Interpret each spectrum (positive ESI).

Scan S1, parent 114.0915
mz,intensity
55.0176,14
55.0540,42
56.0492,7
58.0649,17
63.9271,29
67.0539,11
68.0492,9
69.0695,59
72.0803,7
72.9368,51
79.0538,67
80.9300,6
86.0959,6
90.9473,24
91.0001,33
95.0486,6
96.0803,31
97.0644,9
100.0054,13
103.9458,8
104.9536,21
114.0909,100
C6H12NO+; most likely C6H11NO as [M+H]+. No structure assigned. (p = 0.79). Eluted at 13.2 min.
Candidates, with the chance of each: 0.12 Caprolactam, OC1=NCCCCC1 as [M+H]+ | 0.04 Aminocaproic acid, NCCCCCC(=O)O as [M+H-H2O]+ | 0.04 Leucine, CC(C)CC(N)C(=O)O as [M+H-H2O]+ | 0.03 3-iminohexan-2-one, CCCC(=N)C(C)=O as [M+H]+ | 0.77 not listed

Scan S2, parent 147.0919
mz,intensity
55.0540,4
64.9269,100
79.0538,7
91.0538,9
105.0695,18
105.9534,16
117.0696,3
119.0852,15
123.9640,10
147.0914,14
Fragments: 105.0695 C8H9+, 91.0538 C7H7+, 79.0538 C6H7+, 55.0540 C4H7+. C9H11N2+; most likely C9H10N2 as [M+H]+. No structure assigned. Some main peaks are unassigned, so the spectrum may be mixed. Eluted at 13.2 min.

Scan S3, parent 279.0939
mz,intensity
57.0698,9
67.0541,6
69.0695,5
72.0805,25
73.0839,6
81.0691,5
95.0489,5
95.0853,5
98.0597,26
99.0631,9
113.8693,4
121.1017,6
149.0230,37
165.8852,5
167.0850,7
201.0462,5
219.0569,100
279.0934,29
Ion formula probably C18H16OP+. Some main peaks are unassigned, so the spectrum may be mixed. Eluted at 13.3 min.

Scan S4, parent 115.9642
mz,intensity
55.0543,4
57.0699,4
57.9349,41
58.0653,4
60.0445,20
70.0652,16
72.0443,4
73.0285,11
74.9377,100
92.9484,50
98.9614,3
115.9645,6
Probably not a sample metabolite as such: nickel adduct ion, NiC2H4NO+. (p = 0.86). Eluted at 13.3 min.

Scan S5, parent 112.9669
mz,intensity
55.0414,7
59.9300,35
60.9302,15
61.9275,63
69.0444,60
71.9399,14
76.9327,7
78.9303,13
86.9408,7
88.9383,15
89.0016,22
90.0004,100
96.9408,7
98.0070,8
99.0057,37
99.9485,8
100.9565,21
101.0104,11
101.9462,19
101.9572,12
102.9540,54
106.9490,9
Likely inorganic or metal-containing ion. (p = 0.80). Eluted at 13.3 min.

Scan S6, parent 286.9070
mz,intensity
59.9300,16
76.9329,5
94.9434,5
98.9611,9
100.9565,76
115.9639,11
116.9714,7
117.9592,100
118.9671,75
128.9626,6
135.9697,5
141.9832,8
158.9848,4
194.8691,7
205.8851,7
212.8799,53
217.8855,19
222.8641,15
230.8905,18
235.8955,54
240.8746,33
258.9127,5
Likely inorganic or metal-containing ion. (p = 0.80). Eluted at 13.4 min.

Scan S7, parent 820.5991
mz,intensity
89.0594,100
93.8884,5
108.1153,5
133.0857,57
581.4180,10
Peaks explained: 133.0857 C6H13O3+, 89.0594 C4H9O2+. Ion formula probably C40H86NO15+. (p = 0.65). Eluted at 13.4 min.
Candidates for C40H82O15 [M+NH4]+, with the chance of each: 0.13 CCCCCCCCCCCCOCCOCCOCCOCCOCCOCCOCCOCCOCCOCCOCCOCCOCCOCCO | 0.05 CCCCCCOCCOCCOCCOCCOCCOCCOCCOCCOCCOCCOCCOCCOCCOCCOCCCCCC | 0.82 not listed

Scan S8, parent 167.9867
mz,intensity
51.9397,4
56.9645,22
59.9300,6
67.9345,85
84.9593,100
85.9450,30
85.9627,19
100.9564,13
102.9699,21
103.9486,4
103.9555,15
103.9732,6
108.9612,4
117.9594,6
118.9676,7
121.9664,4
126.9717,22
Likely inorganic or metal-containing ion. (p = 0.80). Eluted at 13.4 min.

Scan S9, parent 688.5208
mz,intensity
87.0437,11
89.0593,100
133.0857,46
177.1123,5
Fragment formulas: 133.0857 C6H13O3+, 89.0593 C4H9O2+, 87.0437 C4H7O2+. C34H74NO12+; most likely C34H70O12 as [M+NH4]+. No structure assigned. (p = 0.88). Eluted at 13.4 min.
Candidates for C34H70O12 [M+NH4]+, with the chance of each: 0.36 CCCCCCCCCCCCOCCOCCOCCOCCOCCOCCOCCOCCOCCOCCOCCO | 0.04 CCCCCCCCCCC(C)OCCOCCOCCOCCOCCOCCOCCOCCOCCOCCOCCO (in silico) | 0.60 not listed

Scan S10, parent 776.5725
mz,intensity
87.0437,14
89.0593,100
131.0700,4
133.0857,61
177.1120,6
Main product ions: 133.0857 C6H13O3+, 89.0593 C4H9O2+. Ion formula probably C38H82NO14+. Likely class: Organooxygen compounds. (p = 0.50). Eluted at 13.4 min.
Candidates for C38H78O14 [M+NH4]+, with the chance of each: 0.42 CCCCCCCCCCCCOCCOCCOCCOCCOCCOCCOCCOCCOCCOCCOCCOCCOCCO | 0.58 not listed

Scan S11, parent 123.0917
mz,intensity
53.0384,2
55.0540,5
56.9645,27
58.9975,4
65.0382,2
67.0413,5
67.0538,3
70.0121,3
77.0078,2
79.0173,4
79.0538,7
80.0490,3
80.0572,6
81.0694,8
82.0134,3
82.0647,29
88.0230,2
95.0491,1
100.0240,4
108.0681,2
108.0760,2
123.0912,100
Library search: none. No confident formula. Low-mass fragments fit 82.0647 C5H8N+, 81.0694 C6H9+, 80.0490 C5H6N+, 79.0538 C6H7+, 67.0538 C5H7+, 65.0382 C5H5+, 55.0540 C4H7+, 53.0384 C4H5+. Eluted at 13.4 min.

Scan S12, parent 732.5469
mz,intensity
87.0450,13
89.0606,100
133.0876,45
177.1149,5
The ion is C36H78NO13+. This scan alone may not settle the call. Eluted at 13.5 min.

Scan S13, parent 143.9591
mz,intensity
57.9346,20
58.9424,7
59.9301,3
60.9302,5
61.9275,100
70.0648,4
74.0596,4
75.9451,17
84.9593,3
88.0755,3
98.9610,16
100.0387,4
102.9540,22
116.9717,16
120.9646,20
Likely inorganic or metal-containing ion. (p = 0.80). Eluted at 13.5 min.

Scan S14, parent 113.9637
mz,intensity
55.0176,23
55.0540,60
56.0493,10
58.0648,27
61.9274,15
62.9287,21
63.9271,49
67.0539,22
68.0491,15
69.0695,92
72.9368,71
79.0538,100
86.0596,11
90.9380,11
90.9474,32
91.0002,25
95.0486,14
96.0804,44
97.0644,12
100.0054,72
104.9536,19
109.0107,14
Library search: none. No confident formula. Eluted at 13.5 min.

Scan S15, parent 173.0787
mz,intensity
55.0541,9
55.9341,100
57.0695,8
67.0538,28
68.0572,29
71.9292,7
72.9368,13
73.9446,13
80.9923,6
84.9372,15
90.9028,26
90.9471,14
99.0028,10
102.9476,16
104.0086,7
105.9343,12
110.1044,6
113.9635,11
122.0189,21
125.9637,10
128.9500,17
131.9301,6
Likely inorganic or metal-containing ion. This scan alone may not settle the call. (p = 0.78). Eluted at 13.5 min.

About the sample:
Species: Piper nigrum
Study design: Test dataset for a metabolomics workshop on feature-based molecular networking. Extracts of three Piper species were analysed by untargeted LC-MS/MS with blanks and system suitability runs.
Sample metadata: method: Orbitrap ID-X, LC-MS/MS
Data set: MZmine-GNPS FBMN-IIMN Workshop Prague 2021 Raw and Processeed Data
